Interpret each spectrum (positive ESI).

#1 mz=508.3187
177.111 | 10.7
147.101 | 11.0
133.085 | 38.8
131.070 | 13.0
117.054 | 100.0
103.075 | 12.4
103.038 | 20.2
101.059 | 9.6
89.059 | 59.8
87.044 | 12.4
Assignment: Ranked ion formulas (unconfirmed): C25H51NO5PS+ (100% of fragment height). Fragments with one fitting formula: 147.101 C7H15O3+, 133.085 C6H13O3+, 131.070 C6H11O3+, 117.054 C5H9O3+, 103.075 C5H11O2+, 103.038 C4H7O3+, 101.059 C5H9O2+, 89.059 C4H9O2+, 87.044 C4H7O2+. Commonly read as 133.085 (polyethylene glycol unit), 89.059 (polyethylene glycol unit), though other structures fit. Observed at 7.5 min.

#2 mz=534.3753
534.377 | 100.0 <C31H52NO6+ precursor>
516.367 | 10.5
498.356 | 7.4 <C31H48NO4+ (loss of 2 H2O)>
462.273 | 4.8
390.253 | 4.4
282.205 | 3.5 <C16H28NO3+>
208.168 | 7.5 <C13H22NO+>
156.101 | 4.7 <C8H14NO2+>
95.085 | 4.3 <C7H11+>
93.069 | 3.5 <C7H9+>
Assignment: C31H52NO6+; most likely C31H51NO6 as [M+H]+. No structure assigned. Confidence 0.81. Observed at 7.5 min.

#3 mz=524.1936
331.100 | 9.7 <C14H19O9+ (loss of C7H15NO5)>
211.059 | 4.4 <C10H11O5+>
169.048 | 64.3 <C8H9O4+>
139.038 | 6.2 <C7H7O3+>
127.038 | 77.0 <C6H7O3+>
109.028 | 100.0 <C6H5O2+>
97.028 | 6.1 <C5H5O2+>
81.033 | 7.1 <C5H5O+>
Assignment: [M+NH4]+ of C21H30O14; a weak lead is CC(=O)OCC(COC(C)=O)OC1OC(COC(C)=O)C(OC(C)=O)C(OC(C)=O)C1OC(C)=O or something close to it. Class: Carboxylic acids and derivatives. Confidence 0.52. Observed at 7.6 min.
Ranked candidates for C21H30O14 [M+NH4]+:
  CC(=O)OCC(COC(C)=O)OC1OC(COC(C)=O)C(OC(C)=O)C(OC(C)=O)C1OC(C)=O 0.24
  CC(=O)OCC(COC1OC(COC(C)=O)C(OC(C)=O)C(OC(C)=O)C1OC(C)=O)OC(C)=O 0.12
  something else 0.64

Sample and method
Source given for the study: environmental samples
Mass spectrometer: Q Exactive
Preparation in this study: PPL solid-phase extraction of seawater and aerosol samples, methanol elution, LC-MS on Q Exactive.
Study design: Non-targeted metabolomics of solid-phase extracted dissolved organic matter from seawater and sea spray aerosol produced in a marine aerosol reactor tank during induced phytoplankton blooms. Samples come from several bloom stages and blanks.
Sample: time: bloom 2B; extract: PPL solid-phase extraction, methanol elution
Dataset: IIN - MART2018 Sea Spray Aerosol
Tags: Aerosol, DOM, Sea Spray Aerosol, Non-targted metabolomics
